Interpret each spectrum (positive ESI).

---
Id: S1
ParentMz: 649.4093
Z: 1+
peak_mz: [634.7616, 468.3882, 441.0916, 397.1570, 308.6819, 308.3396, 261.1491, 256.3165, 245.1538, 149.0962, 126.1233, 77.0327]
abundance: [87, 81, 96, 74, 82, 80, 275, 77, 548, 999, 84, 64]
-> By mass alone: 149.0962 C10H13O+. Ranked ion formulas (unconfirmed): C40H57O7+ (score 0.29, explains 47%). RT 376 s.

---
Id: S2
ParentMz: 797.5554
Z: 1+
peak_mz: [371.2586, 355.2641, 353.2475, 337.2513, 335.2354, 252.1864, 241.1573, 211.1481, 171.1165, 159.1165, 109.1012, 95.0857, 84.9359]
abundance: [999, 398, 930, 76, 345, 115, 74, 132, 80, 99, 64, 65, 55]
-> By mass alone: 171.1165 C13H15+, 159.1165 C12H15+, 109.1012 C8H13+, 95.0857 C7H11+. RT 381 s.

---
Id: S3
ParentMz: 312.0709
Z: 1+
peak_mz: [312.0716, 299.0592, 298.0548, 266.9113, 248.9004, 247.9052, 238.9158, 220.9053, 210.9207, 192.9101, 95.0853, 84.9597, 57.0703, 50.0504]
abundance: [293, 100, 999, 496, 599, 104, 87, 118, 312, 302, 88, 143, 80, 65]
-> By mass alone: 95.0853 C7H11+, 57.0703 C4H9+. RT 383 s.

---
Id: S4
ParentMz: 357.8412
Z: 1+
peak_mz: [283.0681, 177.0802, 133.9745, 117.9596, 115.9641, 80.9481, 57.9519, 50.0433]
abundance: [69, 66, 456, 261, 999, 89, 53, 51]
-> Reads as inorganic or metal-containing ion. Estimated probability 0.80. RT 515 s.

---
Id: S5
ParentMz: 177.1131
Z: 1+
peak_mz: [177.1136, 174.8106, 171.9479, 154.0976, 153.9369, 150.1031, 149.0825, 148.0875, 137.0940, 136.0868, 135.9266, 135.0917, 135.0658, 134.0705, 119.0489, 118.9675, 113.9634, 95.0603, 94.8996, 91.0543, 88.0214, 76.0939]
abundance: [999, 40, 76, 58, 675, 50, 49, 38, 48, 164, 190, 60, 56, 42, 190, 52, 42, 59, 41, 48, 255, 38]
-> Ion formula probably C9H13N4+. Another ion of the same compound would help confirm this. RT 540 s.

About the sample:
Sample origin: Rattus norvegicus
MS platform: maXis
Material: feces
Method: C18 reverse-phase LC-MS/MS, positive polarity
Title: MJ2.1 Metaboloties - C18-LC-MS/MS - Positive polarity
